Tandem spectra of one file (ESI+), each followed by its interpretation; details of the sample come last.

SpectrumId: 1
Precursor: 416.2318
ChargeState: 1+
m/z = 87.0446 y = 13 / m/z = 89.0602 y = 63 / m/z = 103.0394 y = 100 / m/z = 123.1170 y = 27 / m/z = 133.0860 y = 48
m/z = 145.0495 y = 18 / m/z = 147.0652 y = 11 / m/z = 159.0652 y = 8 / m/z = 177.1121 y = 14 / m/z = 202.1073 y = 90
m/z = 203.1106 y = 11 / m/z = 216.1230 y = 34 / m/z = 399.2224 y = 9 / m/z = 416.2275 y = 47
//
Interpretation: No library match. Formula: undetermined. By mass alone: 123.1170 C9H15+, 103.0394 C4H7O3+, 89.0602 C4H9O2+, 87.0446 C4H7O2+. RT 137 s.

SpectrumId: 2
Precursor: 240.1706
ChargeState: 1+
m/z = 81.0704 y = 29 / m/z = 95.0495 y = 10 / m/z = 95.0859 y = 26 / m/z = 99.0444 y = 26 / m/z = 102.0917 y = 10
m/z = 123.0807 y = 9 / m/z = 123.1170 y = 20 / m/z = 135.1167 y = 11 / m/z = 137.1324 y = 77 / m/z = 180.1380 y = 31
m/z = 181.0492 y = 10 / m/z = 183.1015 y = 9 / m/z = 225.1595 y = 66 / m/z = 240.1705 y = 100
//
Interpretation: Tentative composition C12H22N3O2+. This ion alone may not settle the call. RT 154 s.
Annotated peaks: 81.0704 C6H9+; 95.0495 C6H7O+; 95.0859 C7H11+; 99.0444 C5H7O2+; 102.0917 C5H12NO+; 123.0807 C8H11O+; 123.1170 C9H15+; 135.1167 C10H15+; 137.1324 C10H17+; 180.1380 C11H18NO+ (CH4N2O lost); 240.1705 precursor

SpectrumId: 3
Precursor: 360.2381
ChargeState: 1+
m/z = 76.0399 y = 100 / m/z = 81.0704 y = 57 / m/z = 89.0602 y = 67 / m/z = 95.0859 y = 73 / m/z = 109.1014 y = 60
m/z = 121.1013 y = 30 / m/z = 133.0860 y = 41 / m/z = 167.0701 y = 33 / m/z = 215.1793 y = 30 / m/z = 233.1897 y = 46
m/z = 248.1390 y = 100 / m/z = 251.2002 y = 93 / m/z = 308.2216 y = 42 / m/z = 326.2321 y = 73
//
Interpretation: C18H34NO6+; most likely C18H33NO6 as [M+H]+. No structure assigned. Class: Carboxylic acids and derivatives. RT 173 s.
Annotated peaks: 76.0399 C2H6NO2+; 81.0704 C6H9+; 89.0602 C4H9O2+; 95.0859 C7H11+; 109.1014 C8H13+; 121.1013 C9H13+; 167.0701 C9H11O3+; 215.1793 C16H23+; 233.1897 C16H25O+; 251.2002 C16H27O2+

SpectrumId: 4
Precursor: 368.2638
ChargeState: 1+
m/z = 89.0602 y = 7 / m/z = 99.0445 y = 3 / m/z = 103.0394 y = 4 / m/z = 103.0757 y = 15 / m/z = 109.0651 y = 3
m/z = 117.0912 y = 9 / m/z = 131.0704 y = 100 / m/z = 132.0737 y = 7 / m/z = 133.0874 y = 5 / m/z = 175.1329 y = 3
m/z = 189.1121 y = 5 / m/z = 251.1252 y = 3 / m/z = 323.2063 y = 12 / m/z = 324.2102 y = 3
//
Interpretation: Tentative composition C17H38NO7+. RT 177 s.
Annotated peaks: 89.0602 C4H9O2+; 103.0757 C5H11O2+; 117.0912 C6H13O2+; 131.0704 C6H11O3+; 189.1121 C9H17O4+; 323.2063 C15H31O7+ (C2H7N lost)

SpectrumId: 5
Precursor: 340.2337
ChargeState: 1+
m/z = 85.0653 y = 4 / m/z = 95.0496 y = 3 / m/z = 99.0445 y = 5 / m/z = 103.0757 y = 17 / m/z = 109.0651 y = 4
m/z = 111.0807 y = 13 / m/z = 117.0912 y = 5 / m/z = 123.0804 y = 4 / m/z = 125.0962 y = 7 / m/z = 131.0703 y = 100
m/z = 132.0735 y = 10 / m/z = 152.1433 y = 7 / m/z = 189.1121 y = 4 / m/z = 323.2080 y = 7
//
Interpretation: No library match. Formula: undetermined. By mass alone: 117.0912 C6H13O2+, 111.0807 C7H11O+, 103.0757 C5H11O2+. RT 179 s.

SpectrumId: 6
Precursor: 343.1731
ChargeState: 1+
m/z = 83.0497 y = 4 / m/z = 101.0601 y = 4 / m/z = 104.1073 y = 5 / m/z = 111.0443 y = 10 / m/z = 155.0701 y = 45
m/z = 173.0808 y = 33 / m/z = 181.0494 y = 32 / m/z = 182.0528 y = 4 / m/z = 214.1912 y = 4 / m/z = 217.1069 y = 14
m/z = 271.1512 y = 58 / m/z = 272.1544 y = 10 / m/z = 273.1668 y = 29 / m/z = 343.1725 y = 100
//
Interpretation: Tentative composition C15H28NaO7+. This ion alone may not settle the call. RT 180 s.
Annotated peaks: 83.0497 C5H7O+; 101.0601 C5H9O2+; 111.0443 C6H7O2+; 155.0701 C8H11O3+; 173.0808 C8H13O4+; 181.0494 C9H9O4+; 217.1069 C10H17O5+; 271.1512 C12H24NaO5+ (C3H4O2 lost); 273.1668 C12H26NaO5+ (C3H2O2 lost); 343.1725 precursor

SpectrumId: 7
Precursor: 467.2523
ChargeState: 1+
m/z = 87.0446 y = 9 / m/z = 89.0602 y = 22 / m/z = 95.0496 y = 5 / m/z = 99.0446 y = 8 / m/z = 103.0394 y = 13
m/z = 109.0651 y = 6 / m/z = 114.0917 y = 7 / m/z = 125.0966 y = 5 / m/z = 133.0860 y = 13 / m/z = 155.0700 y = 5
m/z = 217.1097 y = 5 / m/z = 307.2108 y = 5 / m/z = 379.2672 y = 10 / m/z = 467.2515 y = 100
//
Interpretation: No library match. Formula: undetermined. By mass alone: 114.0917 C6H12NO+, 109.0651 C7H9O+, 103.0394 C4H7O3+, 99.0446 C5H7O2+, 95.0496 C6H7O+, 89.0602 C4H9O2+, 87.0446 C4H7O2+. RT 186 s.

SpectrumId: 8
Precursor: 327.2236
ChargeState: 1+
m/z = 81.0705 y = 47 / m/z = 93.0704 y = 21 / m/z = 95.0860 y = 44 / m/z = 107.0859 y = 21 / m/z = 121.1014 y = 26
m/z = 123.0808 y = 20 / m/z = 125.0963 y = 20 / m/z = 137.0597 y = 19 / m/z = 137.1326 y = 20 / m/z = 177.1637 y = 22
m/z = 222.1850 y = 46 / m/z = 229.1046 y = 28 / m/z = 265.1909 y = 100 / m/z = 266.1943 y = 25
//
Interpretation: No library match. Formula: undetermined. By mass alone: 123.0808 C8H11O+, 121.1014 C9H13+, 107.0859 C8H11+, 95.0860 C7H11+, 93.0704 C7H9+, 81.0705 C6H9+. RT 194 s.

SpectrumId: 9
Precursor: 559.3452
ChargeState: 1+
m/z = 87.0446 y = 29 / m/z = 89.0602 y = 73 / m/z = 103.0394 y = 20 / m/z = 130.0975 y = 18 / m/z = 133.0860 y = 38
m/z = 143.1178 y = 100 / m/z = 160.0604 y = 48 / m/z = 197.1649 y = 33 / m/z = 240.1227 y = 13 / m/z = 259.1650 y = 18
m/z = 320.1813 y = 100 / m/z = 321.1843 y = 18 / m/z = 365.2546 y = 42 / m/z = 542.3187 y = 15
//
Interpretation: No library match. Candidate ion formulas, none certain: C25H47N6O8+ 0.58. If right, neutral C25H46N6O8, [M+H]+. Under C25H47N6O8+: main product ions: 542.3187 C25H44N5O8+, 320.1813 C13H26N3O6+, 259.1650 C12H23N2O4+, 240.1227 C12H18NO4+, 197.1649 C11H21N2O+, 160.0604 C6H10NO4+, 143.1178 C7H15N2O+, 130.0975 C5H12N3O+, 103.0394 C4H7O3+, 89.0602 C4H9O2+, 87.0446 C4H7O2+. Precursor loses NH3 to 542.3187. RT 196 s.

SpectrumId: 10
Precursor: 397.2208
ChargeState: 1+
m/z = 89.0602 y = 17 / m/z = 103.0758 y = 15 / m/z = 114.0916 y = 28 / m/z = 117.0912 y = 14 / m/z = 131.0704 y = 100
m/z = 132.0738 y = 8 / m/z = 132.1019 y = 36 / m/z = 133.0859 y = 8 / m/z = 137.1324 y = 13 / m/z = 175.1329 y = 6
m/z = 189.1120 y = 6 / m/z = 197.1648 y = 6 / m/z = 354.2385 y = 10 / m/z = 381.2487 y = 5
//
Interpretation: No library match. Formula: undetermined. By mass alone: 137.1324 C10H17+, 117.0912 C6H13O2+, 114.0916 C6H12NO+, 103.0758 C5H11O2+, 89.0602 C4H9O2+. RT 196 s.

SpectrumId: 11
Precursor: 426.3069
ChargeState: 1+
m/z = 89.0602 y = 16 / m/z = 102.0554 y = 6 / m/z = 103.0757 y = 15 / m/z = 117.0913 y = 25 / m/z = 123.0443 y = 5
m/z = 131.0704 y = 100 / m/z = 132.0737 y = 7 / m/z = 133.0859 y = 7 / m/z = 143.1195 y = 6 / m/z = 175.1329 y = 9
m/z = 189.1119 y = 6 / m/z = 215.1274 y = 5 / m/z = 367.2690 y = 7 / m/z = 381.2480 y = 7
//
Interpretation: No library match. Candidate ion formulas, none certain: C20H44NO8+ 0.40. By mass alone: 123.0443 C7H7O2+, 117.0913 C6H13O2+, 103.0757 C5H11O2+, 102.0554 C4H8NO2+, 89.0602 C4H9O2+. RT 199 s.

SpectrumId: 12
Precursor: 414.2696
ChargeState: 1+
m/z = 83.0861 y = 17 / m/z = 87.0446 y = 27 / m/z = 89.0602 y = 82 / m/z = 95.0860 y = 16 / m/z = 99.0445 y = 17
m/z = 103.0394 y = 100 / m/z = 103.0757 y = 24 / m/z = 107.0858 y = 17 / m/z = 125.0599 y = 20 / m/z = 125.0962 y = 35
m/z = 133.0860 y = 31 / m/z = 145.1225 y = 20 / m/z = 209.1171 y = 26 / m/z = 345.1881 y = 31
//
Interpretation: C18H40NO9+; most likely C18H36O9 as [M+NH4]+. No structure assigned. A better scan would help confirm this. RT 201 s.
Ranked candidates for C18H36O9 [M+NH4]+: CCCCOCCOCCOCCOCCOCCOCCOCC(=O)O 0.42; not listed 0.58
Annotated peaks: 83.0861 C6H11+; 87.0446 C4H7O2+; 89.0602 C4H9O2+; 95.0860 C7H11+; 99.0445 C5H7O2+; 103.0394 C4H7O3+; 103.0757 C5H11O2+; 107.0858 C8H11+; 125.0599 C7H9O2+; 145.1225 C8H17O2+; 209.1171 C12H17O3+

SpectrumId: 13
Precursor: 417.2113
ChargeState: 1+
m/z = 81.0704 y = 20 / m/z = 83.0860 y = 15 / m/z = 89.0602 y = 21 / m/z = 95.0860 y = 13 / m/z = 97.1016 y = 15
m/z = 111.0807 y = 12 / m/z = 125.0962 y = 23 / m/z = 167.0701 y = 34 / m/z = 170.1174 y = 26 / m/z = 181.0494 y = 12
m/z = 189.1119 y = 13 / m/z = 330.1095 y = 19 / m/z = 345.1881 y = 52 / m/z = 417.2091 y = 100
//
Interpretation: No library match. Formula: undetermined. By mass alone: 111.0807 C7H11O+, 97.1016 C7H13+, 95.0860 C7H11+, 89.0602 C4H9O2+, 83.0860 C6H11+, 81.0704 C6H9+. RT 202 s.

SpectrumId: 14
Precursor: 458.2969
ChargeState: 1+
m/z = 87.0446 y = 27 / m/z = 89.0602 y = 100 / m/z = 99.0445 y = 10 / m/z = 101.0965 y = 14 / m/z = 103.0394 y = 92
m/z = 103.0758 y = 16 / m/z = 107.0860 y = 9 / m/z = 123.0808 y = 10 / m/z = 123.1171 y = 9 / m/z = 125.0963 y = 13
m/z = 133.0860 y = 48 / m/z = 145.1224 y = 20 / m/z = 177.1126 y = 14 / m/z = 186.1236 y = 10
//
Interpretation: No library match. Candidate ion formulas, none certain: C20H44NO10+ 0.44. By mass alone: 123.1171 C9H15+, 123.0808 C8H11O+, 107.0860 C8H11+, 103.0758 C5H11O2+, 103.0394 C4H7O3+, 101.0965 C6H13O+, 99.0445 C5H7O2+, 89.0602 C4H9O2+, 87.0446 C4H7O2+. RT 203 s.

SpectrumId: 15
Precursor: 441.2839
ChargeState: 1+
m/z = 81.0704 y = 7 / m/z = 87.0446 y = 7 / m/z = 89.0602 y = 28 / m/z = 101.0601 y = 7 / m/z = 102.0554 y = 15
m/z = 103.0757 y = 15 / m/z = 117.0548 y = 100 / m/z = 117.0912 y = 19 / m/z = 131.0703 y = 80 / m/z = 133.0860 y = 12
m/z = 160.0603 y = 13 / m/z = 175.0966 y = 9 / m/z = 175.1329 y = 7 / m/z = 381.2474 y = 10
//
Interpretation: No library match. Formula: undetermined. By mass alone: 117.0912 C6H13O2+, 117.0548 C5H9O3+, 103.0757 C5H11O2+, 102.0554 C4H8NO2+, 101.0601 C5H9O2+, 89.0602 C4H9O2+, 87.0446 C4H7O2+, 81.0704 C6H9+. RT 207 s.

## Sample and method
Organism or sample type: Homo sapiens
Instrument: Q Exactive
Study design: The design compares surface locations and body sites by untargeted metabolomics.
Preparation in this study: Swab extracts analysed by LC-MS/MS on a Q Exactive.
Material: skin swab
Title: MS Human habitat Group 3
Keywords: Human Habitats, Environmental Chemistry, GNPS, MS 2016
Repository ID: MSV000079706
